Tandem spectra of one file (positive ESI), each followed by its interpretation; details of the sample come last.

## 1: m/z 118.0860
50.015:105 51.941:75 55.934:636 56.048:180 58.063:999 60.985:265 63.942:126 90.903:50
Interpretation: Composition C5H12NO2+; not identified further. This scan alone may not settle the call. Much of the strong signal is not assigned to this ion. Observed at 12 s.

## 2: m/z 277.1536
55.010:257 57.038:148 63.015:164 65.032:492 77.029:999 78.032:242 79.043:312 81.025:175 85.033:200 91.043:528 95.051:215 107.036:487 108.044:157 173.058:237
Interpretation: Composition C15H21N2O3+; not identified further. This scan alone may not settle the call. Much of the strong signal is not assigned to this ion. Observed at 67 s.

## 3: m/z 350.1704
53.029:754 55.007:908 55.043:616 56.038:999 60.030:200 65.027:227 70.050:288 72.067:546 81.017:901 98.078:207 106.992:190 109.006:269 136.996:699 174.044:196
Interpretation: Ion formula probably C17H24N3O5+. This ion alone may not settle the call. Confidence 0.65. Observed at 52 s.

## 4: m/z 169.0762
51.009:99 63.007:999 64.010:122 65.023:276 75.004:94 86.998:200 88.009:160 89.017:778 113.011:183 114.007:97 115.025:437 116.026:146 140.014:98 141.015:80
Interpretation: Composition C11H9N2+; not identified further. This scan alone may not settle the call. Much of the strong signal is not assigned to this ion. Observed at 63 s.

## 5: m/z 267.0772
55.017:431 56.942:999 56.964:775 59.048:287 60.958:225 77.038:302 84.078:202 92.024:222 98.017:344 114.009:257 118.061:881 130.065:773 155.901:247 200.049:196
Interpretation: Ion formula probably C15H11N2O3+. This scan alone may not settle the call. Observed at 37 s.

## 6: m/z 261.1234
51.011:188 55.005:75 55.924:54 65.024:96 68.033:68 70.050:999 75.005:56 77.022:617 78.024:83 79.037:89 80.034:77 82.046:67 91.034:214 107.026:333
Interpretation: Composition C14H17N2O3+; not identified further. This scan alone may not settle the call. Observed at 56 s.

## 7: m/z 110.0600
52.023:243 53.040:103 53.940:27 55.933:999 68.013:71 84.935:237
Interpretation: Composition C6H8NO+; not identified further. This scan alone may not settle the call. Much of the strong signal is not assigned to this ion. Observed at 26 s.

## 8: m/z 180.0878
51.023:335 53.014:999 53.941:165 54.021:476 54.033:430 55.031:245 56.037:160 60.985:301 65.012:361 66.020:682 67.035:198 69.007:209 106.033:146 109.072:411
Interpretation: Likely formula C7H9N5O ([M+H]+, ion C7H10N5O+). This scan alone may not settle the call. Confidence 0.88. Observed at 44 s.
Ranked candidates: 7-Ethyl-guanine, CC[n+]1c[nH]c2nc(N)[nH]c(=O)c21 as [M+H]+: 11%; CN(C)c1nc2nc[nH]c2c(=O)[nH]1 as [M+H]+: 9%; N2-Ethyl-guanine, CCNc1nc2nc[nH]c2c(=O)[nH]1 as [M+H]+: 3%; 2-amino-9-ethyl-1,7-dihydropurin-9-ium-6-one, CC[n+]1c[nH]c2c(=O)[nH]c(N)nc21 as [M+H]+: 3%; other: 74%

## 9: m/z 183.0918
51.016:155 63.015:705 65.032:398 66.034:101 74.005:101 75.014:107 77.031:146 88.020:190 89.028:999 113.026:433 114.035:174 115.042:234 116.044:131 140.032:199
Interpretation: Ion formula probably C12H11N2+. This scan alone may not settle the call. Much of the strong signal is not assigned to this ion. Observed at 66 s.

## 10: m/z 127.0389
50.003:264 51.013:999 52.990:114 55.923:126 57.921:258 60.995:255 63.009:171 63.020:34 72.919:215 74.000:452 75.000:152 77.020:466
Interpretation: Ion formula probably C6H7O3+. Much of the strong signal is not assigned to this ion. Observed at 54 s.

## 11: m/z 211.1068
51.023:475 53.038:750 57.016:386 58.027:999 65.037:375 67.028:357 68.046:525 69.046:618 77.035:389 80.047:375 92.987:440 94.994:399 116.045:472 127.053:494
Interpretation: Ion formula probably C10H15N2O3+. This scan alone may not settle the call. Much of the strong signal is not assigned to this ion. Observed at 41 s.

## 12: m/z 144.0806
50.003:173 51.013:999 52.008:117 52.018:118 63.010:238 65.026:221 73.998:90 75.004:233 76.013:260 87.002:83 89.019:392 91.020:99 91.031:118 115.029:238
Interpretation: Composition C10H10N+; not identified further. This scan alone may not settle the call. Much of the strong signal is not assigned to this ion. Observed at 50 s.

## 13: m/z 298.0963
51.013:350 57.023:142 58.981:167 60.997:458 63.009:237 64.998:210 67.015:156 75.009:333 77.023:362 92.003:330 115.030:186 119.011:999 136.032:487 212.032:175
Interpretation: [M+H]+ of C11H15N5O3S, probably 5'-methylthioadenosine, CSCC1OC(n2cnc3c(N)ncnc32)C(O)C1O. This scan alone may not settle the call. Confidence 0.77. Observed at 48 s.
Ranked candidates for C11H15N5O3S [M+H]+: 5'-methylthioadenosine, CSCC1OC(n2cnc3c(N)ncnc32)C(O)C1O: 77%; other: 23%

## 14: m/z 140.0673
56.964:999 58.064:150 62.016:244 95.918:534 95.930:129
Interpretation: Composition C5H11NNaO2+; not identified further. This ion alone may not settle the call. Much of the strong signal is not assigned to this ion. Observed at 18 s.

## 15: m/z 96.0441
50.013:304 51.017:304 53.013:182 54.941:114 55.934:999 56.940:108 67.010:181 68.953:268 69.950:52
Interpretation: Ion formula probably C5H6NO+. This scan alone may not settle the call. Much of the strong signal is not assigned to this ion. Observed at 27 s.

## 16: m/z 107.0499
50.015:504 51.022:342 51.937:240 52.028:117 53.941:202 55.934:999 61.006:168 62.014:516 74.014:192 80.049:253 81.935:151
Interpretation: Ion formula probably C7H7O+. This scan alone may not settle the call. Much of the strong signal is not assigned to this ion. Observed at 40 s.

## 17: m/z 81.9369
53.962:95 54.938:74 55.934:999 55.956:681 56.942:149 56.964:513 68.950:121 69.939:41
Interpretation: Reads as inorganic or metal-containing ion. Confidence 0.80. Observed at 17 s.

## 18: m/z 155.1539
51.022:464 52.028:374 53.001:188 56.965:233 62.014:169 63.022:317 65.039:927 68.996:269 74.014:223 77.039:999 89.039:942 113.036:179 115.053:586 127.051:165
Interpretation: Main product ions: 77.039 C6H5+, 65.039 C5H5+. Ion formula probably C9H19N2+. Observed at 55 s.

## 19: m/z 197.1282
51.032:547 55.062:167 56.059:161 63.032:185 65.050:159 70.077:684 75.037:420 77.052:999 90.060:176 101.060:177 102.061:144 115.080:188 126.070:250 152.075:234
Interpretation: Ion formula probably C10H17N2O2+. This scan alone may not settle the call. Much of the strong signal is not assigned to this ion. Observed at 60 s.

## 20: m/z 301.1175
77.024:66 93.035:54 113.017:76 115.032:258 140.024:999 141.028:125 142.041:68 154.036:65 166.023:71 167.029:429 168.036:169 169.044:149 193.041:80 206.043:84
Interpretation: Composition C16H17N2O4+; not identified further. This scan alone may not settle the call. Observed at 59 s.

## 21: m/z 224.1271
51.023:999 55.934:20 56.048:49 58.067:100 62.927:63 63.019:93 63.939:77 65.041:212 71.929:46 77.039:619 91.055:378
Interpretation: Composition C12H18NO3+; not identified further. This scan alone may not settle the call. Confidence 0.97. Observed at 8 s.

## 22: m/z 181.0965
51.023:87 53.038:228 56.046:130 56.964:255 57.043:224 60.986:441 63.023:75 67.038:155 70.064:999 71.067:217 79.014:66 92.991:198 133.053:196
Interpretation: Peaks explained: 70.064 C4H8N+, 63.023 C5H3+, 57.043 C2H5N2+, 53.038 C4H5+, 51.023 C4H3+. Ion formula probably C9H13N2O2+. Confidence 0.79. Observed at 35 s.

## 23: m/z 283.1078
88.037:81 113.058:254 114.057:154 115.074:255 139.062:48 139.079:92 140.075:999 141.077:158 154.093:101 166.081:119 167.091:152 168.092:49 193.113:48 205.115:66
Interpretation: Composition C16H15N2O3+; not identified further. This scan alone may not settle the call. Much of the strong signal is not assigned to this ion. Observed at 60 s.

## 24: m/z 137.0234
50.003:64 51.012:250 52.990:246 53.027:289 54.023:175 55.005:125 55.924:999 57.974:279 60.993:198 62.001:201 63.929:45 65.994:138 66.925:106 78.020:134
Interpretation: Composition C7H5O3+; not identified further. This scan alone may not settle the call. Much of the strong signal is not assigned to this ion. Observed at 50 s.

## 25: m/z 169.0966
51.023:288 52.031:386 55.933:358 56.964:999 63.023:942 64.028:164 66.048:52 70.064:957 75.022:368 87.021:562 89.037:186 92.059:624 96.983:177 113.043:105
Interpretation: Fragments: 89.037 C7H5+, 70.064 C4H8N+, 63.023 C5H3+, 51.023 C4H3+. Ion formula probably C8H13N2O2+. Confidence 0.53. Observed at 39 s.

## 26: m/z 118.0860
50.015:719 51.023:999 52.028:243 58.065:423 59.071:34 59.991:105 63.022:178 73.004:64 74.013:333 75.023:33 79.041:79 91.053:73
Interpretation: Neutral losses: C2H4O2 to 58.065. Peaks explained: 58.065 C3H8N+, 51.023 C4H3+. Ion formula probably C5H12NO2+. Confidence 0.67. Observed at 56 s.

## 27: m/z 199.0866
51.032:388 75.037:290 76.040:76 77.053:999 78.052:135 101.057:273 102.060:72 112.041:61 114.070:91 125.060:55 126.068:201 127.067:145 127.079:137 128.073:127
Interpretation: Composition C12H11N2O+; not identified further. This scan alone may not settle the call. Much of the strong signal is not assigned to this ion. Observed at 62 s.

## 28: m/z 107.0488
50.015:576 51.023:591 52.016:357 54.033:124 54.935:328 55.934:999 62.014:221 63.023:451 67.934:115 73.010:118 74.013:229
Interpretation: Ion formula probably C7H7O+. This scan alone may not settle the call. Confidence 0.82. Observed at 40 s.

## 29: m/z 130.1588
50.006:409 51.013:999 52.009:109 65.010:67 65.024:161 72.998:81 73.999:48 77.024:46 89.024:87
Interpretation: Ion formula probably C8H20N+. Much of the strong signal is not assigned to this ion. Observed at 57 s.

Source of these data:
Source: Antarctic bacteria
Instrument: Agilent QTOF
Study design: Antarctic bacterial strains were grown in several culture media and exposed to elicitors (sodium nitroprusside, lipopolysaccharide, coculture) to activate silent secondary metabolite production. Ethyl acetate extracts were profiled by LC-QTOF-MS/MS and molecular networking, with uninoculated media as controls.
Medium: IMA
Treatment: lipopolysaccharide (LPS)
Project: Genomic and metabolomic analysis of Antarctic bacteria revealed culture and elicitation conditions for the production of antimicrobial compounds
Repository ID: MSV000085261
